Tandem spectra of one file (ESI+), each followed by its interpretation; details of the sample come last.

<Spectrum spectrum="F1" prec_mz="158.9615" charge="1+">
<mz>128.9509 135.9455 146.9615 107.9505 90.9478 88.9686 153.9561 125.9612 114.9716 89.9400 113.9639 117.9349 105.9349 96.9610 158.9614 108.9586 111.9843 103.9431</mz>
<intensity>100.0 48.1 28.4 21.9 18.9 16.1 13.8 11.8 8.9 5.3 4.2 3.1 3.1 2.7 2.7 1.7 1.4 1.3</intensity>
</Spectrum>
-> Likely inorganic or metal-containing ion. Retention 807 s.

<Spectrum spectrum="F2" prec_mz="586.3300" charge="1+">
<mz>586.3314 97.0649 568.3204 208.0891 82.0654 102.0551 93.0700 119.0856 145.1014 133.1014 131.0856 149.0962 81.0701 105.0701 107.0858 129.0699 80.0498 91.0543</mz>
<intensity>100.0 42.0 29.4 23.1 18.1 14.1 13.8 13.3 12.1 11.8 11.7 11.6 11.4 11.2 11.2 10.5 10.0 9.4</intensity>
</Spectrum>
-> Mass differences fit H2O to 568.3204. Tentative formulas, best first: C33H49NO6P+ 0.86. If C33H49NO6P+: fragment formulas: 568.3204 C33H47NO5P+, 149.0962 C10H13O+, 145.1014 C11H13+, 133.1014 C10H13+, 131.0856 C10H11+, 129.0699 C10H9+, 119.0856 C9H11+, 107.0858 C8H11+, 105.0701 C8H9+, 102.0551 C4H8NO2+, 97.0649 C6H9O+, 93.0700 C7H9+, 91.0543 C7H7+, 82.0654 C5H8N+, 81.0701 C6H9+, 80.0498 C5H6N+. Retention 617 s.

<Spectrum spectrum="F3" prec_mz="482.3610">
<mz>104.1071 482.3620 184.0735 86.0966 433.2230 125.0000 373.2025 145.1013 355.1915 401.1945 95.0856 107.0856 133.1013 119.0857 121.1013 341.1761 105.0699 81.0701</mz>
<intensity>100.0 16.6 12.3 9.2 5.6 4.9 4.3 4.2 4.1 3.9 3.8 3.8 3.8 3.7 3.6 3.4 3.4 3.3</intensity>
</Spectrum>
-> Likely the lipid LPC O-16:0 (C24H52NO6P, [M+H]+). Retention 611 s.
Peaks: m/z 86.0966 C5H12N+; m/z 104.1071 C5H14NO+; m/z 125.0000 C2H6O4P+; m/z 145.1013 C11H13+; m/z 184.0735 C5H15NO4P+; m/z 482.3620 C24H53NO6P+ precursor

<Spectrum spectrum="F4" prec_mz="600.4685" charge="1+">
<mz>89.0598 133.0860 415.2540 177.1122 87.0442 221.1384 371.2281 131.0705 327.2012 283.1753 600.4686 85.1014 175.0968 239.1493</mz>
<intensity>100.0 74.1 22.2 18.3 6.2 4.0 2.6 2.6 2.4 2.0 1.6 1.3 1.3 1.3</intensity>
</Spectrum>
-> Likely Polidocanol, CCCCCCCCCCCCOCCOCCOCCOCCOCCOCCOCCOCCOCCO or a close isomer (C30H62O10, [M+NH4]+). Retention 626 s.
Chance of each structure for C30H62O10 [M+NH4]+: 86% Polidocanol, CCCCCCCCCCCCOCCOCCOCCOCCOCCOCCOCCOCCOCCO; 14% something else
Peaks: m/z 87.0442 C4H7O2+; m/z 89.0598 C4H9O2+; m/z 133.0860 C6H13O3+; m/z 177.1122 C8H17O4+; m/z 415.2540 C18H39O10+; m/z 600.4686 C30H66NO10+ precursor

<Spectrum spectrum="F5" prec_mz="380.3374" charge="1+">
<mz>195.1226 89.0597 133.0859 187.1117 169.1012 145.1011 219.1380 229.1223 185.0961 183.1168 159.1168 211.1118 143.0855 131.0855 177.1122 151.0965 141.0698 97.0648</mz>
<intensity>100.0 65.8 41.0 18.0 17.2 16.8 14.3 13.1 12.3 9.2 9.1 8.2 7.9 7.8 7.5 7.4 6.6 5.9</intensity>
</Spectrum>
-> Likely 3,6,9,12-Tetraoxatetracosan-1-ol, CCCCCCCCCCCCOCCOCCOCCOCCO or a close isomer (C20H42O5, [M+NH4]+). Retention 631 s.
Peaks: m/z 97.0648 C6H9O+; m/z 131.0855 C10H11+; m/z 145.1011 C11H13+; m/z 151.0965 C6H15O4+; m/z 159.1168 C12H15+; m/z 195.1226 C8H19O5+

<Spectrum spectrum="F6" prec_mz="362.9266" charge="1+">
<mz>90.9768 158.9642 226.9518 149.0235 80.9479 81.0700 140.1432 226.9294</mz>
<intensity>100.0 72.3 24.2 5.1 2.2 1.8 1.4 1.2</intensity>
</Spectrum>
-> Reads as salt cluster ion (C5H5O10Na6+). Retention 780 s.

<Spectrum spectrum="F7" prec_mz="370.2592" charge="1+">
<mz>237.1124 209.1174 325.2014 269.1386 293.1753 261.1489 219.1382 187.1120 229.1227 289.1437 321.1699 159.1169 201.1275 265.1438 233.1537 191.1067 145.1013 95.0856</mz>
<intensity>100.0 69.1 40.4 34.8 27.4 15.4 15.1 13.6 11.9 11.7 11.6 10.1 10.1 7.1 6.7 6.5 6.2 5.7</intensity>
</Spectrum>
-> Ion formula probably C20H36NO5+. Retention 599 s.
Peaks: m/z 95.0856 C7H11+; m/z 145.1013 C11H13+; m/z 159.1169 C12H15+; m/z 187.1120 C13H15O+; m/z 191.1067 C12H15O2+; m/z 201.1275 C14H17O+; m/z 209.1174 C12H17O3+; m/z 269.1386 C14H21O5+; m/z 293.1753 C17H25O4+ (loss of C3H11NO); m/z 325.2014 C18H29O5+ (loss of C2H7N)

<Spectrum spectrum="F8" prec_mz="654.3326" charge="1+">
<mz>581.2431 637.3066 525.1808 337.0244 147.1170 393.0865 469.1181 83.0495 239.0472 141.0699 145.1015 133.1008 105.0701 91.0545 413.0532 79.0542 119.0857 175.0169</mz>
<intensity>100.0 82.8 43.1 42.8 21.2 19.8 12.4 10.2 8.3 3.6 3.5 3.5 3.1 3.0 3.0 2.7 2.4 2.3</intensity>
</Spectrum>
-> Tentatively CC(C)(C)c1ccc(OP2(=O)OCC3(CO2)COP(=O)(Oc2ccc(C(C)(C)C)cc2C(C)(C)C)OC3)c(C(C)(C)C)c1 (C33H50O8P2, [M+NH4]+). Class: Organic phosphoric acids and derivatives. Retention 656 s.
Chance of each structure for C33H50O8P2 [M+NH4]+: 66% CC(C)(C)c1ccc(OP2(=O)OCC3(CO2)COP(=O)(Oc2ccc(C(C)(C)C)cc2C(C)(C)C)OC3)c(C(C)(C)C)c1; 34% something else
Peaks: m/z 83.0495 C5H7O+; m/z 147.1170 C11H15+; m/z 239.0472 C11H12O4P+; m/z 337.0244 C11H15O8P2+; m/z 393.0865 C15H23O8P2+; m/z 469.1181 C21H27O8P2+; m/z 525.1808 C25H35O8P2+; m/z 581.2431 C29H43O8P2+ (loss of C4H11N); m/z 637.3066 C33H51O8P2+ (loss of NH3)

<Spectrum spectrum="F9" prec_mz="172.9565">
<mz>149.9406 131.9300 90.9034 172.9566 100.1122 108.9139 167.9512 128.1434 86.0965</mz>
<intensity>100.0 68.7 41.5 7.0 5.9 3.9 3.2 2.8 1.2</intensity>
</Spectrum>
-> Likely inorganic or metal-containing ion. Retention 784 s.

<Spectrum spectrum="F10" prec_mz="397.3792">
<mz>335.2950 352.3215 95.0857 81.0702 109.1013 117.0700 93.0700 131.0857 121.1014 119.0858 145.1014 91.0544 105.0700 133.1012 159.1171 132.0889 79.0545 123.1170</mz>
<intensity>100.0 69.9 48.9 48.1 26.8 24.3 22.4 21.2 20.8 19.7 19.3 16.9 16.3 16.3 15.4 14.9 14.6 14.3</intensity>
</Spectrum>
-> Mass differences fit C2H7N to 352.3215. Low-mass fragments fit 159.1171 C12H15+, 145.1014 C11H13+, 133.1012 C10H13+, 131.0857 C10H11+, 123.1170 C9H15+, 121.1014 C9H13+, 119.0858 C9H11+, 117.0700 C9H9+, 109.1013 C8H13+, 105.0700 C8H9+, 95.0857 C7H11+, 93.0700 C7H9+, 91.0544 C7H7+, 81.0702 C6H9+, 79.0545 C6H7+. Tentative formulas, best first: C24H49N2O2+ 0.28. Retention 654 s.

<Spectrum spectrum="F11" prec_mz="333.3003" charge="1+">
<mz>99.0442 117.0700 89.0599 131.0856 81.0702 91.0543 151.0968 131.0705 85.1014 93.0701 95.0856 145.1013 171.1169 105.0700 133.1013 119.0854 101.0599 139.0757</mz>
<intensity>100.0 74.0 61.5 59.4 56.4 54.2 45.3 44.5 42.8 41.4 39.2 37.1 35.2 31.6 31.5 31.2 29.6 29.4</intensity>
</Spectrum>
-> Tentatively 2-[2-(2-tridecoxyethoxy)ethoxy]ethanol, CCCCCCCCCCCCCOCCOCCOCCO or a related isomer (C19H40O4, [M+H]+). Class: Organooxygen compounds. This scan alone may not settle the call. Retention 659 s.
Chance of each structure for C19H40O4 [M+H]+: 57% 2-[2-(2-tridecoxyethoxy)ethoxy]ethanol, CCCCCCCCCCCCCOCCOCCOCCO; 3% 2-[2-[2-(11-methyldodecoxy)ethoxy]ethoxy]ethanol, CC(C)CCCCCCCCCCOCCOCCOCCO; 40% something else
Peaks: m/z 81.0702 C6H9+; m/z 85.1014 C6H13+; m/z 91.0543 C7H7+; m/z 93.0701 C7H9+; m/z 95.0856 C7H11+; m/z 99.0442 C5H7O2+; m/z 101.0599 C5H9O2+; m/z 105.0700 C8H9+; m/z 119.0854 C9H11+; m/z 131.0705 C6H11O3+; m/z 133.1013 C10H13+; m/z 151.0968 C6H15O4+

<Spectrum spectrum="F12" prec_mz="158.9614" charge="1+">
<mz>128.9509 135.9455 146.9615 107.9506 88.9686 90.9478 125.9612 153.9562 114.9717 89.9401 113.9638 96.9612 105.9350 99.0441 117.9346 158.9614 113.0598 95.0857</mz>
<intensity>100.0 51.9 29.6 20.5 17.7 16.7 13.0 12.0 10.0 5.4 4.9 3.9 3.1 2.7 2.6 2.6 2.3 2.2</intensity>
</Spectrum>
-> Likely inorganic or metal-containing ion. Retention 848 s.

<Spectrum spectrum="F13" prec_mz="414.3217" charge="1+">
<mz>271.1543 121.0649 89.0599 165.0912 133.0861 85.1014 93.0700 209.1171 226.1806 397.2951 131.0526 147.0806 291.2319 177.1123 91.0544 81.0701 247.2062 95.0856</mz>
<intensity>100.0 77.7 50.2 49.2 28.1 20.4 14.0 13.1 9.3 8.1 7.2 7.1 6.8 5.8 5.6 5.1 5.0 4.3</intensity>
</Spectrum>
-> Likely formula C23H40O5 ([M+NH4]+, ion C23H44NO5+). Retention 636 s.
Chance of each structure for C23H40O5 [M+NH4]+: 30% CCCCCCC(C)(C)c1ccc(OCCOCCOCCOCCO)cc1; 70% something else
Peaks: m/z 81.0701 C6H9+; m/z 85.1014 C6H13+; m/z 91.0544 C7H7+; m/z 93.0700 C7H9+; m/z 95.0856 C7H11+; m/z 121.0649 C8H9O+; m/z 147.0806 C10H11O+; m/z 165.0912 C10H13O2+; m/z 209.1171 C12H17O3+; m/z 226.1806 C13H24NO2+; m/z 271.1543 C14H23O5+; m/z 397.2951 C23H41O5+ (loss of NH3)

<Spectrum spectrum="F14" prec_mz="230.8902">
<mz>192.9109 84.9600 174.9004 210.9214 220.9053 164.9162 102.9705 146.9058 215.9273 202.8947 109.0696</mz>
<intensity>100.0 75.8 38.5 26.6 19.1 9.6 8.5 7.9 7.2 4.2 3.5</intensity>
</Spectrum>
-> Likely inorganic or metal-containing ion. Retention 783 s.

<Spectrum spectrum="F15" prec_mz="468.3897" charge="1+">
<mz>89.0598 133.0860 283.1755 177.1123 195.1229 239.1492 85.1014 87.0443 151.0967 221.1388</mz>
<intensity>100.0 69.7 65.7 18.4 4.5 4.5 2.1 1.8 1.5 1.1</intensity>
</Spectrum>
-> Likely formula C24H50O7 ([M+NH4]+, ion C24H54NO7+). Retention 630 s.
Chance of each structure for C24H50O7 [M+NH4]+: 35% Hexaethylene glycol monododecyl ether, CCCCCCCCCCCCOCCOCCOCCOCCOCCOCCO; 5% CCCCCCCCCCC(C)OCCOCCOCCOCCOCCOCCO (in silico); 60% something else
Peaks: m/z 195.1229 C8H19O5+; m/z 239.1492 C10H23O6+; m/z 283.1755 C12H27O7+

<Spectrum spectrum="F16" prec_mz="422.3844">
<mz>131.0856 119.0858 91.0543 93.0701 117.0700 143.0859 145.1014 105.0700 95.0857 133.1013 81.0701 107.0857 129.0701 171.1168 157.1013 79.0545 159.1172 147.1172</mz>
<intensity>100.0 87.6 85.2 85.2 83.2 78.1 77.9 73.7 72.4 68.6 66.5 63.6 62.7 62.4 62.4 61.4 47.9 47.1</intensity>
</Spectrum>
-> Likely formula C23H48O5 ([M+NH4]+, ion C23H52NO5+). This scan alone may not settle the call. Retention 657 s.
Chance of each structure for C23H48O5 [M+NH4]+: 38% 2-[2-[2-(2-pentadecoxyethoxy)ethoxy]ethoxy]ethanol, CCCCCCCCCCCCCCCOCCOCCOCCOCCO; 4% CC(C)CCCC(C)CCCC(C)CCOCCOCCOCCOCCO; 58% something else
Peaks: m/z 79.0545 C6H7+; m/z 81.0701 C6H9+; m/z 91.0543 C7H7+; m/z 93.0701 C7H9+; m/z 95.0857 C7H11+; m/z 105.0700 C8H9+; m/z 107.0857 C8H11+; m/z 117.0700 C9H9+; m/z 119.0858 C9H11+; m/z 131.0856 C10H11+; m/z 133.1013 C10H13+; m/z 145.1014 C11H13+; m/z 147.1172 C11H15+; m/z 159.1172 C12H15+

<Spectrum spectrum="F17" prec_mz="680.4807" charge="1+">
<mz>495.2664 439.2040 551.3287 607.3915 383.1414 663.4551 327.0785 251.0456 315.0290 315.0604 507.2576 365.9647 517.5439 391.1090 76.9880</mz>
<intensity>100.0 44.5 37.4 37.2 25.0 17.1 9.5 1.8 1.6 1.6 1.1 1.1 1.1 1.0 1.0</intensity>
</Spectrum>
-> Likely Tris(2,4-di-tert-butylphenyl)phosphate, CC(C)(C)c1ccc(OP(=O)(Oc2ccc(C(C)(C)C)cc2C(C)(C)C)Oc2ccc(C(C)(C)C)cc2C(C)(C)C)c(C(C)(C)C)c1 (C42H63O4P, [M+NH4]+). Retention 765 s.
Chance of each structure for C42H63O4P [M+NH4]+: 84% Tris(2,4-di-tert-butylphenyl)phosphate, CC(C)(C)c1ccc(OP(=O)(Oc2ccc(C(C)(C)C)cc2C(C)(C)C)Oc2ccc(C(C)(C)C)cc2C(C)(C)C)c(C(C)(C)C)c1; 16% something else
Peaks: m/z 327.0785 C18H16O4P+; m/z 383.1414 C22H24O4P+; m/z 439.2040 C26H32O4P+; m/z 495.2664 C30H40O4P+; m/z 551.3287 C34H48O4P+; m/z 607.3915 C38H56O4P+ (loss of C4H11N); m/z 663.4551 C42H64O4P+ (loss of NH3)

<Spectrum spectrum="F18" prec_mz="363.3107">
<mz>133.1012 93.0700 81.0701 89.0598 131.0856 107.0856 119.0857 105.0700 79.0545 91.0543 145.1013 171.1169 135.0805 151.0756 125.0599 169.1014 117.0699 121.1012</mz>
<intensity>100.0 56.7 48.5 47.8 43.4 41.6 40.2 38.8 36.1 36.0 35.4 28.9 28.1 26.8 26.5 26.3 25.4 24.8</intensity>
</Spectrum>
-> Tentatively 3,6,9,12-Tetraoxatetracosan-1-ol, CCCCCCCCCCCCOCCOCCOCCOCCO or a related isomer (C20H42O5, [M+H]+). Retention 643 s.
Peaks: m/z 79.0545 C6H7+; m/z 81.0701 C6H9+; m/z 91.0543 C7H7+; m/z 93.0700 C7H9+; m/z 105.0700 C8H9+; m/z 107.0856 C8H11+; m/z 117.0699 C9H9+; m/z 119.0857 C9H11+; m/z 121.1012 C9H13+; m/z 125.0599 C7H9O2+; m/z 131.0856 C10H11+; m/z 133.1012 C10H13+; m/z 135.0805 C9H11O+; m/z 145.1013 C11H13+

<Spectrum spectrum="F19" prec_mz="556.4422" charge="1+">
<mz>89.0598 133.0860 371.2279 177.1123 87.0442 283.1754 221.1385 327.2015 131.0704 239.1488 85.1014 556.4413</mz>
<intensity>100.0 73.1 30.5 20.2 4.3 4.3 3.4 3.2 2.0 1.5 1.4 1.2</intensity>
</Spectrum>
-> Likely Octaethylene glycol monododecyl ether, CCCCCCCCCCCCOCCOCCOCCOCCOCCOCCOCCOCCO or a close isomer (C28H58O9, [M+NH4]+). Class: Organooxygen compounds. Retention 627 s.
Chance of each structure for C28H58O9 [M+NH4]+: 75% Octaethylene glycol monododecyl ether, CCCCCCCCCCCCOCCOCCOCCOCCOCCOCCOCCOCCO; 25% something else
Peaks: m/z 87.0442 C4H7O2+; m/z 89.0598 C4H9O2+; m/z 133.0860 C6H13O3+; m/z 177.1123 C8H17O4+; m/z 283.1754 C12H27O7+; m/z 371.2279 C16H35O9+; m/z 556.4413 C28H62NO9+ precursor

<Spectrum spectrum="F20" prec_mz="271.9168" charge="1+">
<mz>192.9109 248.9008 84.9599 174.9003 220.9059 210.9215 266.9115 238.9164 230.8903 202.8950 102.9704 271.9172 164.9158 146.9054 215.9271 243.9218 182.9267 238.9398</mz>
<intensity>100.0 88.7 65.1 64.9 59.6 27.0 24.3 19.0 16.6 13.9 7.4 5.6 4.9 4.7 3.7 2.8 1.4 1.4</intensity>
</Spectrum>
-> Likely inorganic or metal-containing ion. Retention 783 s.

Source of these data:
Source given for the study: Ocean Environmental Samples
MS platform: Q Exactive
Method: Q Exactive
Setting: ocean, CCE P2107 cruise
Project: 220420 CCEP2107JA EnvMetabOrbi
Accession: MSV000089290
